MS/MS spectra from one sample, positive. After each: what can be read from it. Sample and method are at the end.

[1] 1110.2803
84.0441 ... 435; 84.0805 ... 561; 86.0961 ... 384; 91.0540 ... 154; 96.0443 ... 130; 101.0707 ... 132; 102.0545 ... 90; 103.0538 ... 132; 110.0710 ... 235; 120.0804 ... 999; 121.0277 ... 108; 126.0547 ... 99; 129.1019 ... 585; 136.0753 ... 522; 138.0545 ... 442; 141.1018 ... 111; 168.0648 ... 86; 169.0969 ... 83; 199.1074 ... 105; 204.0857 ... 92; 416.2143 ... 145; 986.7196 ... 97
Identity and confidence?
Fragments with one fitting formula: 169.0969 C8H13N2O2+, 168.0648 C8H10NO3+, 141.1018 C7H13N2O+, 138.0545 C7H8NO2+, 136.0753 C8H10NO+, 129.1019 C6H13N2O+, 126.0547 C6H8NO2+, 121.0277 C7H5O2+, 120.0804 C8H10N+, 110.0710 C5H8N3+, 103.0538 C8H7+, 102.0545 C4H8NO2+, 101.0707 C4H9N2O+, 96.0443 C5H6NO+, 91.0540 C7H7+, 86.0961 C5H12N+, 84.0805 C5H10N+, 84.0441 C4H6NO+. Commonly read as 136.0753 (tyrosine immonium), 120.0804 (phenylalanine immonium), 110.0710 (histidine immonium), though other structures fit. No formula scored well. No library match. Eluted at 8.0 min. Energy setting: 35.

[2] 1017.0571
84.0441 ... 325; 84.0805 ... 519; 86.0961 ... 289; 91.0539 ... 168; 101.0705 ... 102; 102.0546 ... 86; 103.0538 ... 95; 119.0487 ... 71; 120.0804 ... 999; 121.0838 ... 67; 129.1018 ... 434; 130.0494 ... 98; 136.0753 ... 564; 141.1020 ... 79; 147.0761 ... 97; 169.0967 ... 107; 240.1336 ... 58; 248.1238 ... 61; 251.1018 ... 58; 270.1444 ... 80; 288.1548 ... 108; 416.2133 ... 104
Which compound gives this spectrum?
Fragments with one fitting formula: 169.0967 C8H13N2O2+, 147.0761 C5H11N2O3+, 141.1020 C7H13N2O+, 136.0753 C8H10NO+, 130.0494 C5H8NO3+, 129.1018 C6H13N2O+, 120.0804 C8H10N+, 103.0538 C8H7+, 102.0546 C4H8NO2+, 101.0705 C4H9N2O+, 91.0539 C7H7+, 86.0961 C5H12N+, 84.0805 C5H10N+, 84.0441 C4H6NO+. Commonly read as 136.0753 (tyrosine immonium), 120.0804 (phenylalanine immonium), 91.0539 (benzyl or tropylium), though other structures fit. No formula scored well. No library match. The spectrum may be mixed. Eluted at 8.1 min. Energy setting: 35.

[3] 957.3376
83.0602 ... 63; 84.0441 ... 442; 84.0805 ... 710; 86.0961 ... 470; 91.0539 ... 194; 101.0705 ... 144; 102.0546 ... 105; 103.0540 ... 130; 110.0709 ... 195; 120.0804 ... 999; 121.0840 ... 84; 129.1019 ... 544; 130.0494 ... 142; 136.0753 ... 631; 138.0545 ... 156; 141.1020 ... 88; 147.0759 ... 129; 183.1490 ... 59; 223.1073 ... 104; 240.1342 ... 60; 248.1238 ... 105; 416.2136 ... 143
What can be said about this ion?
Fragments with one fitting formula: 147.0759 C5H11N2O3+, 141.1020 C7H13N2O+, 138.0545 C7H8NO2+, 136.0753 C8H10NO+, 130.0494 C5H8NO3+, 129.1019 C6H13N2O+, 120.0804 C8H10N+, 110.0709 C5H8N3+, 103.0540 C8H7+, 102.0546 C4H8NO2+, 101.0705 C4H9N2O+, 91.0539 C7H7+, 86.0961 C5H12N+, 84.0805 C5H10N+, 84.0441 C4H6NO+, 83.0602 C4H7N2+. Commonly read as 136.0753 (tyrosine immonium), 120.0804 (phenylalanine immonium), 110.0709 (histidine immonium), though other structures fit. No formula scored well. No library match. Eluted at 8.0 min. Energy setting: 35.

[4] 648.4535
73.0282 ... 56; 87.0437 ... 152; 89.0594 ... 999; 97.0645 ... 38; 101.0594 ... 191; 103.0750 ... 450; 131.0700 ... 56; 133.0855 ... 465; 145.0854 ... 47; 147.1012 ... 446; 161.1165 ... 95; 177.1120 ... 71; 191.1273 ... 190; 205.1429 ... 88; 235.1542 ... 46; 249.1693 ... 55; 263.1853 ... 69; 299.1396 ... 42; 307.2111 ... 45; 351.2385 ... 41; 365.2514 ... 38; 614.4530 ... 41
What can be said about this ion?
Likely formula C30H62O13 ([M+NH4]+, ion C30H66NO13+). Likely class: Organooxygen compounds. Eluted at 8.0 min. Energy setting: 35.
Peak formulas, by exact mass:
307.2111 = C15H31O6+
263.1853 = C13H27O5+
249.1693 = C12H25O5+
235.1542 = C11H23O5+
205.1429 = C10H21O4+
191.1273 = C9H19O4+
177.1120 = C8H17O4+
161.1165 = C8H17O3+
147.1012 = C7H15O3+
145.0854 = C7H13O3+
133.0855 = C6H13O3+
131.0700 = C6H11O3+
103.0750 = C5H11O2+
101.0594 = C5H9O2+
89.0594 = C4H9O2+
87.0437 = C4H7O2+
73.0282 = C3H5O2+

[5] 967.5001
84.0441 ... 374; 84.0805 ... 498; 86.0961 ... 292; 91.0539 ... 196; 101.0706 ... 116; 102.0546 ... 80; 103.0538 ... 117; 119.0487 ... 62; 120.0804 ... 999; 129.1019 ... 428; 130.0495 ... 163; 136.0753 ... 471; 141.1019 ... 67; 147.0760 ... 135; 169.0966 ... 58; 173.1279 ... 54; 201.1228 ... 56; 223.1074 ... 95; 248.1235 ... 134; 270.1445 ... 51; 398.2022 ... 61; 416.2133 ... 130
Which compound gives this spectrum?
Fragments with one fitting formula: 173.1279 C8H17N2O2+, 169.0966 C8H13N2O2+, 147.0760 C5H11N2O3+, 141.1019 C7H13N2O+, 136.0753 C8H10NO+, 130.0495 C5H8NO3+, 129.1019 C6H13N2O+, 120.0804 C8H10N+, 103.0538 C8H7+, 102.0546 C4H8NO2+, 101.0706 C4H9N2O+, 91.0539 C7H7+, 86.0961 C5H12N+, 84.0805 C5H10N+, 84.0441 C4H6NO+. Commonly read as 136.0753 (tyrosine immonium), 120.0804 (phenylalanine immonium), 91.0539 (benzyl or tropylium), though other structures fit. No formula scored well. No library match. The spectrum may be mixed. Eluted at 8.1 min. Energy setting: 35.

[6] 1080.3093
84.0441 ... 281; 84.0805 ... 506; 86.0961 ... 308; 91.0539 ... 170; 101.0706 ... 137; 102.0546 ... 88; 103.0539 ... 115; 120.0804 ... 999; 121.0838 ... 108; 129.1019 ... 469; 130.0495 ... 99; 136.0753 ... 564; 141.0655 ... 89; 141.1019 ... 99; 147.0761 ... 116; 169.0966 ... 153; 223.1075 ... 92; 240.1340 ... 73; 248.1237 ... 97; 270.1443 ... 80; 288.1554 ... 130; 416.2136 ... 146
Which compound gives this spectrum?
Fragments with one fitting formula: 169.0966 C8H13N2O2+, 147.0761 C5H11N2O3+, 141.1019 C7H13N2O+, 141.0655 C6H9N2O2+, 136.0753 C8H10NO+, 130.0495 C5H8NO3+, 129.1019 C6H13N2O+, 120.0804 C8H10N+, 103.0539 C8H7+, 102.0546 C4H8NO2+, 101.0706 C4H9N2O+, 91.0539 C7H7+, 86.0961 C5H12N+, 84.0805 C5H10N+, 84.0441 C4H6NO+. Commonly read as 136.0753 (tyrosine immonium), 120.0804 (phenylalanine immonium), 91.0539 (benzyl or tropylium), though other structures fit. No formula scored well. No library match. The spectrum may be mixed. Eluted at 8.1 min. Energy setting: 35.

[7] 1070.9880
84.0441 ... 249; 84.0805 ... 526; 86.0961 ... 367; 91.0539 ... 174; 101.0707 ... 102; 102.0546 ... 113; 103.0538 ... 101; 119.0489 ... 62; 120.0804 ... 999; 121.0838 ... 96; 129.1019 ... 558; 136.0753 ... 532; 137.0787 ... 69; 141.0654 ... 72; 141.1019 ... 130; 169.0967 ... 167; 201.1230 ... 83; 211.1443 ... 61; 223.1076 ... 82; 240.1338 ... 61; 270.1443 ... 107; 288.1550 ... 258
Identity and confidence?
Fragments with one fitting formula: 169.0967 C8H13N2O2+, 141.1019 C7H13N2O+, 141.0654 C6H9N2O2+, 136.0753 C8H10NO+, 129.1019 C6H13N2O+, 120.0804 C8H10N+, 103.0538 C8H7+, 102.0546 C4H8NO2+, 101.0707 C4H9N2O+, 91.0539 C7H7+, 86.0961 C5H12N+, 84.0805 C5H10N+, 84.0441 C4H6NO+. Commonly read as 136.0753 (tyrosine immonium), 120.0804 (phenylalanine immonium), 91.0539 (benzyl or tropylium), though other structures fit. No formula scored well. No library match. The spectrum may be mixed. Eluted at 8.2 min. Energy setting: 35.

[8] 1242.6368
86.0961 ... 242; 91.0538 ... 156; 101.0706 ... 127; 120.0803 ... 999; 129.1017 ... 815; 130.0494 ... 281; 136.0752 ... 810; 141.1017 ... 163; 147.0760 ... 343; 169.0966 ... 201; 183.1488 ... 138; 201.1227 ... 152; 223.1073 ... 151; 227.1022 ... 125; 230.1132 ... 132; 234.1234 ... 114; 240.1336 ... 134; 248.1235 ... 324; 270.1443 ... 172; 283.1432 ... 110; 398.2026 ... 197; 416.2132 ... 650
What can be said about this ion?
Fragments with one fitting formula: 169.0966 C8H13N2O2+, 147.0760 C5H11N2O3+, 141.1017 C7H13N2O+, 136.0752 C8H10NO+, 130.0494 C5H8NO3+, 129.1017 C6H13N2O+, 120.0803 C8H10N+, 101.0706 C4H9N2O+, 91.0538 C7H7+, 86.0961 C5H12N+. Commonly read as 136.0752 (tyrosine immonium), 120.0803 (phenylalanine immonium), 91.0538 (benzyl or tropylium), though other structures fit. No formula scored well. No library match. The spectrum may be mixed. Eluted at 8.2 min. Energy setting: 35.

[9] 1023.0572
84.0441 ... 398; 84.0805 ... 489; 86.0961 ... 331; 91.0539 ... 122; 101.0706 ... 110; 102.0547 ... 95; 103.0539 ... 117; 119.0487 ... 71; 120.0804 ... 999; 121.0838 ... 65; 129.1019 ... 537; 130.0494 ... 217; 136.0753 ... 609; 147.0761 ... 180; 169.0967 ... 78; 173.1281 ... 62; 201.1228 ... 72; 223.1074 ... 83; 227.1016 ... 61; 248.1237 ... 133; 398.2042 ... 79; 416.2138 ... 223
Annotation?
Fragments with one fitting formula: 173.1281 C8H17N2O2+, 169.0967 C8H13N2O2+, 147.0761 C5H11N2O3+, 136.0753 C8H10NO+, 130.0494 C5H8NO3+, 129.1019 C6H13N2O+, 120.0804 C8H10N+, 103.0539 C8H7+, 102.0547 C4H8NO2+, 101.0706 C4H9N2O+, 91.0539 C7H7+, 86.0961 C5H12N+, 84.0805 C5H10N+, 84.0441 C4H6NO+. Commonly read as 136.0753 (tyrosine immonium), 120.0804 (phenylalanine immonium), 86.0961 (leucine or isoleucine immonium), though other structures fit. No formula scored well. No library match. Eluted at 8.2 min. Energy setting: 35.

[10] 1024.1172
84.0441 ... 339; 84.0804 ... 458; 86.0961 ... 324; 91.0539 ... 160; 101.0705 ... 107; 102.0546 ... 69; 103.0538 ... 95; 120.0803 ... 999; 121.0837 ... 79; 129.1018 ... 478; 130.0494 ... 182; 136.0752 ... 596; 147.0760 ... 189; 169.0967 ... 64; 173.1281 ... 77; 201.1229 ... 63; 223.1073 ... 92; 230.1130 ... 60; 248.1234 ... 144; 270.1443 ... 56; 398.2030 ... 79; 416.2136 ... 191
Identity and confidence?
Fragments with one fitting formula: 173.1281 C8H17N2O2+, 169.0967 C8H13N2O2+, 147.0760 C5H11N2O3+, 136.0752 C8H10NO+, 130.0494 C5H8NO3+, 129.1018 C6H13N2O+, 120.0803 C8H10N+, 103.0538 C8H7+, 102.0546 C4H8NO2+, 101.0705 C4H9N2O+, 91.0539 C7H7+, 86.0961 C5H12N+, 84.0804 C5H10N+, 84.0441 C4H6NO+. Commonly read as 136.0752 (tyrosine immonium), 120.0803 (phenylalanine immonium), 91.0539 (benzyl or tropylium), though other structures fit. No formula scored well. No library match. The spectrum may be mixed. Eluted at 8.1 min. Energy setting: 35.

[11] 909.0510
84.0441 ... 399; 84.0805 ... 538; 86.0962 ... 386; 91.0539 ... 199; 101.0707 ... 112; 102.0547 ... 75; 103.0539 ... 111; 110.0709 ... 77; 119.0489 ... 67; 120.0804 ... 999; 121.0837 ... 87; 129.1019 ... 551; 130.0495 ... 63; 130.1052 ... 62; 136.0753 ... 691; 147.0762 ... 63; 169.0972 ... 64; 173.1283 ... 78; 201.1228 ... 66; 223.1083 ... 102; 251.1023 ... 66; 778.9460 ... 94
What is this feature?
Fragments with one fitting formula: 173.1283 C8H17N2O2+, 147.0762 C5H11N2O3+, 136.0753 C8H10NO+, 130.0495 C5H8NO3+, 129.1019 C6H13N2O+, 120.0804 C8H10N+, 110.0709 C5H8N3+, 103.0539 C8H7+, 102.0547 C4H8NO2+, 101.0707 C4H9N2O+, 91.0539 C7H7+, 86.0962 C5H12N+, 84.0805 C5H10N+, 84.0441 C4H6NO+. Commonly read as 136.0753 (tyrosine immonium), 120.0804 (phenylalanine immonium), 91.0539 (benzyl or tropylium), though other structures fit. No formula scored well. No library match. The spectrum may be mixed. Eluted at 8.2 min. Energy setting: 35.

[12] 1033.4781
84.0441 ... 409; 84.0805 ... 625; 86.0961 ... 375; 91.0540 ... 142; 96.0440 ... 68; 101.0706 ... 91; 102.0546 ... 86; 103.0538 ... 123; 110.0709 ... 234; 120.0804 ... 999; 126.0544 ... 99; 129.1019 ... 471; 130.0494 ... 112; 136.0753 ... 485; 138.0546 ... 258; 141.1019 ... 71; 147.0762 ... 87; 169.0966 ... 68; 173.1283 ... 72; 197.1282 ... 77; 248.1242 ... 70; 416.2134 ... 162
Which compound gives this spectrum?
Fragments with one fitting formula: 173.1283 C8H17N2O2+, 169.0966 C8H13N2O2+, 147.0762 C5H11N2O3+, 141.1019 C7H13N2O+, 138.0546 C7H8NO2+, 136.0753 C8H10NO+, 130.0494 C5H8NO3+, 129.1019 C6H13N2O+, 126.0544 C6H8NO2+, 120.0804 C8H10N+, 110.0709 C5H8N3+, 103.0538 C8H7+, 102.0546 C4H8NO2+, 101.0706 C4H9N2O+, 96.0440 C5H6NO+, 91.0540 C7H7+, 86.0961 C5H12N+, 84.0805 C5H10N+, 84.0441 C4H6NO+. Commonly read as 136.0753 (tyrosine immonium), 120.0804 (phenylalanine immonium), 110.0709 (histidine immonium), though other structures fit. No formula scored well. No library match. Eluted at 8.0 min. Energy setting: 35.

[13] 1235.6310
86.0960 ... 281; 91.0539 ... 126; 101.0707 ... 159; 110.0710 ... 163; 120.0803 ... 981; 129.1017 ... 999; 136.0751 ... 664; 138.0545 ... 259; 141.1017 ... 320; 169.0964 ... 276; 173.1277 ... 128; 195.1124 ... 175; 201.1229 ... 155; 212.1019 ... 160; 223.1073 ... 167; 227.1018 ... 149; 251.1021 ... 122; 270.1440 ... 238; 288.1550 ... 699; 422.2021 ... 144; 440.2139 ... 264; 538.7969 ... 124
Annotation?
Fragments with one fitting formula: 173.1277 C8H17N2O2+, 169.0964 C8H13N2O2+, 141.1017 C7H13N2O+, 138.0545 C7H8NO2+, 136.0751 C8H10NO+, 129.1017 C6H13N2O+, 120.0803 C8H10N+, 110.0710 C5H8N3+, 101.0707 C4H9N2O+, 91.0539 C7H7+, 86.0960 C5H12N+. Commonly read as 136.0751 (tyrosine immonium), 120.0803 (phenylalanine immonium), 110.0710 (histidine immonium), though other structures fit. No formula scored well. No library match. The spectrum may be mixed. Eluted at 8.0 min. Energy setting: 35.

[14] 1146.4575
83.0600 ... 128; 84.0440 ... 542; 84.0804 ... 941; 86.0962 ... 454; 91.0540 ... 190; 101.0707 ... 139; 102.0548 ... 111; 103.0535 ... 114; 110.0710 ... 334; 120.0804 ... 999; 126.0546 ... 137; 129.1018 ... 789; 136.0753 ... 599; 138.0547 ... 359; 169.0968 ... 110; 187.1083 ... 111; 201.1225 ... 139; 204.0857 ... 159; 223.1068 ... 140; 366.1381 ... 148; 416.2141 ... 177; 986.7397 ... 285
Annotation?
Fragments with one fitting formula: 169.0968 C8H13N2O2+, 138.0547 C7H8NO2+, 136.0753 C8H10NO+, 129.1018 C6H13N2O+, 126.0546 C6H8NO2+, 120.0804 C8H10N+, 110.0710 C5H8N3+, 103.0535 C8H7+, 102.0548 C4H8NO2+, 101.0707 C4H9N2O+, 91.0540 C7H7+, 86.0962 C5H12N+, 84.0804 C5H10N+, 84.0440 C4H6NO+, 83.0600 C4H7N2+. Commonly read as 136.0753 (tyrosine immonium), 120.0804 (phenylalanine immonium), 110.0710 (histidine immonium), though other structures fit. No formula scored well. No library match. Eluted at 8.0 min. Energy setting: 35.

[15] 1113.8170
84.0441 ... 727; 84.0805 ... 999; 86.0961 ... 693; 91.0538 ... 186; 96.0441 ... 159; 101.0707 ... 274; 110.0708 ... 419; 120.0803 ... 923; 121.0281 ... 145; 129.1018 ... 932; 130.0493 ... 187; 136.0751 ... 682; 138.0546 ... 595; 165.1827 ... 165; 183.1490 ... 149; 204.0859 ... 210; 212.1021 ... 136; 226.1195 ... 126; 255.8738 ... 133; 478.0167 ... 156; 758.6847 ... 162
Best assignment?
Fragments with one fitting formula: 138.0546 C7H8NO2+, 136.0751 C8H10NO+, 130.0493 C5H8NO3+, 129.1018 C6H13N2O+, 120.0803 C8H10N+, 110.0708 C5H8N3+, 101.0707 C4H9N2O+, 96.0441 C5H6NO+, 91.0538 C7H7+, 86.0961 C5H12N+, 84.0805 C5H10N+, 84.0441 C4H6NO+. Commonly read as 136.0751 (tyrosine immonium), 120.0803 (phenylalanine immonium), 110.0708 (histidine immonium), though other structures fit. No formula scored well. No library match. Eluted at 8.0 min. Energy setting: 35.

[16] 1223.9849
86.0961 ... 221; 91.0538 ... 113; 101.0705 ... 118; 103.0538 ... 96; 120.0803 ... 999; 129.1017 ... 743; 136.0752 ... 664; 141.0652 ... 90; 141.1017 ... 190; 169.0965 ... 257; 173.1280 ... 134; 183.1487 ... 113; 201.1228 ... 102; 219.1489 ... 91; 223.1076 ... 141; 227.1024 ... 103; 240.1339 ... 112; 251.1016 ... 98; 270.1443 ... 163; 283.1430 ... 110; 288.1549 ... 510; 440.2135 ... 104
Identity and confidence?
Fragments with one fitting formula: 173.1280 C8H17N2O2+, 169.0965 C8H13N2O2+, 141.1017 C7H13N2O+, 141.0652 C6H9N2O2+, 136.0752 C8H10NO+, 129.1017 C6H13N2O+, 120.0803 C8H10N+, 103.0538 C8H7+, 101.0705 C4H9N2O+, 91.0538 C7H7+, 86.0961 C5H12N+. Commonly read as 136.0752 (tyrosine immonium), 120.0803 (phenylalanine immonium), 86.0961 (leucine or isoleucine immonium), though other structures fit. No formula scored well. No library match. Eluted at 8.1 min. Energy setting: 35.

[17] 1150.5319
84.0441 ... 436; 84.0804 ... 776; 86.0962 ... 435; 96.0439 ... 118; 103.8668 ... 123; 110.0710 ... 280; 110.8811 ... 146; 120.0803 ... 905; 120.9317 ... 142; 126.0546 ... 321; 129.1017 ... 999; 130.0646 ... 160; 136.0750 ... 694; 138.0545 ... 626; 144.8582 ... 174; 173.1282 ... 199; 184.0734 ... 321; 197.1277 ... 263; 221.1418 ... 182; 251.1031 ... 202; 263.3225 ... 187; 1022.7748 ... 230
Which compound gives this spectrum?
Fragments with one fitting formula: 173.1282 C8H17N2O2+, 138.0545 C7H8NO2+, 136.0750 C8H10NO+, 130.0646 C9H8N+, 129.1017 C6H13N2O+, 126.0546 C6H8NO2+, 120.0803 C8H10N+, 110.0710 C5H8N3+, 96.0439 C5H6NO+, 86.0962 C5H12N+, 84.0804 C5H10N+, 84.0441 C4H6NO+. Commonly read as 136.0750 (tyrosine immonium), 130.0646 (indole methylene), 120.0803 (phenylalanine immonium), though other structures fit. No formula scored well. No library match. Eluted at 8.0 min. Energy setting: 35.

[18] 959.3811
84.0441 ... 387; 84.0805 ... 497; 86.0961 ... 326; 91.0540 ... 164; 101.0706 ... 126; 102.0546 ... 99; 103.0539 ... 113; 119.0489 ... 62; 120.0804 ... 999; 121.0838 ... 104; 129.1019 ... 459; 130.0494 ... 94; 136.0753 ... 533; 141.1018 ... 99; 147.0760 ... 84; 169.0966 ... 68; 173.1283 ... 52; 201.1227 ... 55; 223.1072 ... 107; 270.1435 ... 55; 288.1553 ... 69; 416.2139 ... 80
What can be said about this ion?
Fragments with one fitting formula: 173.1283 C8H17N2O2+, 169.0966 C8H13N2O2+, 147.0760 C5H11N2O3+, 141.1018 C7H13N2O+, 136.0753 C8H10NO+, 130.0494 C5H8NO3+, 129.1019 C6H13N2O+, 120.0804 C8H10N+, 103.0539 C8H7+, 102.0546 C4H8NO2+, 101.0706 C4H9N2O+, 91.0540 C7H7+, 86.0961 C5H12N+, 84.0805 C5H10N+, 84.0441 C4H6NO+. Commonly read as 136.0753 (tyrosine immonium), 120.0804 (phenylalanine immonium), 91.0540 (benzyl or tropylium), though other structures fit. No formula scored well. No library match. The spectrum may be mixed. Eluted at 8.2 min. Energy setting: 35.

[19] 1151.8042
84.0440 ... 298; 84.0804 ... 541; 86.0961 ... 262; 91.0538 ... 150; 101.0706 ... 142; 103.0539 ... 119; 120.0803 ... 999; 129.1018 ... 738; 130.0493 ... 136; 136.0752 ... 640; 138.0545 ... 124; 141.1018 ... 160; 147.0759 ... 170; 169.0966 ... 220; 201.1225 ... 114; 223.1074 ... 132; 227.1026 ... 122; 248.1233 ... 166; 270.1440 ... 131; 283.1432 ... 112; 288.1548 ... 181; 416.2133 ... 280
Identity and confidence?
Fragments with one fitting formula: 169.0966 C8H13N2O2+, 147.0759 C5H11N2O3+, 141.1018 C7H13N2O+, 138.0545 C7H8NO2+, 136.0752 C8H10NO+, 130.0493 C5H8NO3+, 129.1018 C6H13N2O+, 120.0803 C8H10N+, 103.0539 C8H7+, 101.0706 C4H9N2O+, 91.0538 C7H7+, 86.0961 C5H12N+, 84.0804 C5H10N+, 84.0440 C4H6NO+. Commonly read as 136.0752 (tyrosine immonium), 120.0803 (phenylalanine immonium), 91.0538 (benzyl or tropylium), though other structures fit. No formula scored well. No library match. Eluted at 8.0 min. Energy setting: 35.

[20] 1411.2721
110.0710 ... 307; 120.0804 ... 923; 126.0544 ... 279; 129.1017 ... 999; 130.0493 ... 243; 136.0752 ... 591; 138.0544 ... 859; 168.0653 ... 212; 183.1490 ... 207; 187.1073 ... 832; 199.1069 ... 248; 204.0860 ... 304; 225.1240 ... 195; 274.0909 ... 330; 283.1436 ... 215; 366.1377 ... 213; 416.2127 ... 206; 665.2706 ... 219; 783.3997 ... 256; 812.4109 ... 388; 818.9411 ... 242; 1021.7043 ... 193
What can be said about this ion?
Fragments with one fitting formula: 168.0653 C8H10NO3+, 138.0544 C7H8NO2+, 136.0752 C8H10NO+, 130.0493 C5H8NO3+, 129.1017 C6H13N2O+, 126.0544 C6H8NO2+, 120.0804 C8H10N+, 110.0710 C5H8N3+. Commonly read as 136.0752 (tyrosine immonium), 120.0804 (phenylalanine immonium), 110.0710 (histidine immonium), though other structures fit. No formula scored well. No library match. Eluted at 8.2 min. Energy setting: 35.

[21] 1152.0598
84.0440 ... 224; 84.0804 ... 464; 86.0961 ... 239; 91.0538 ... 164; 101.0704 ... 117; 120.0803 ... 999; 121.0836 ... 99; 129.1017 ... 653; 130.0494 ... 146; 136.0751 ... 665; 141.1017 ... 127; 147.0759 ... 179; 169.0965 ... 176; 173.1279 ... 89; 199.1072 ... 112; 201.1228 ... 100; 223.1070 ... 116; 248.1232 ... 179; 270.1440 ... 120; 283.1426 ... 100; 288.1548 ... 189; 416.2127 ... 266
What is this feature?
Fragments with one fitting formula: 173.1279 C8H17N2O2+, 169.0965 C8H13N2O2+, 147.0759 C5H11N2O3+, 141.1017 C7H13N2O+, 136.0751 C8H10NO+, 130.0494 C5H8NO3+, 129.1017 C6H13N2O+, 120.0803 C8H10N+, 101.0704 C4H9N2O+, 91.0538 C7H7+, 86.0961 C5H12N+, 84.0804 C5H10N+, 84.0440 C4H6NO+. Commonly read as 136.0751 (tyrosine immonium), 120.0803 (phenylalanine immonium), 91.0538 (benzyl or tropylium), though other structures fit. No formula scored well. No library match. The spectrum may be mixed. Eluted at 8.1 min. Energy setting: 35.

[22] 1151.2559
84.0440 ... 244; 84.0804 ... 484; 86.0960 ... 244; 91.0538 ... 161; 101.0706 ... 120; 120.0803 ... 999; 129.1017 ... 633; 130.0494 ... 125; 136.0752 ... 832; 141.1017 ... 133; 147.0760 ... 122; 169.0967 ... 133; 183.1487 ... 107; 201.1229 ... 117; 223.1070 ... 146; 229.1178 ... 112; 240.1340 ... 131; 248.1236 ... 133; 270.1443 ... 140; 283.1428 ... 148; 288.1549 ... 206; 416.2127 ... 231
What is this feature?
Fragments with one fitting formula: 169.0967 C8H13N2O2+, 147.0760 C5H11N2O3+, 141.1017 C7H13N2O+, 136.0752 C8H10NO+, 130.0494 C5H8NO3+, 129.1017 C6H13N2O+, 120.0803 C8H10N+, 101.0706 C4H9N2O+, 91.0538 C7H7+, 86.0960 C5H12N+, 84.0804 C5H10N+, 84.0440 C4H6NO+. Commonly read as 136.0752 (tyrosine immonium), 120.0803 (phenylalanine immonium), 91.0538 (benzyl or tropylium), though other structures fit. No formula scored well. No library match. The spectrum may be mixed. Eluted at 8.3 min. Energy setting: 35.

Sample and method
Organism or sample type: Homo sapiens
Mass spectrometer: Thermo Orbitrap Fusion Lumos Tribrid
Clinical group: leukemia, short-term responder to CD19 CAR T therapy
Method: reversed-phase positive
Time: day 28 after CAR T infusion
Material: bone marrow serum
Treatment: CD19 CAR T cell therapy
Sample: sample source: Bone marrow serum
Title: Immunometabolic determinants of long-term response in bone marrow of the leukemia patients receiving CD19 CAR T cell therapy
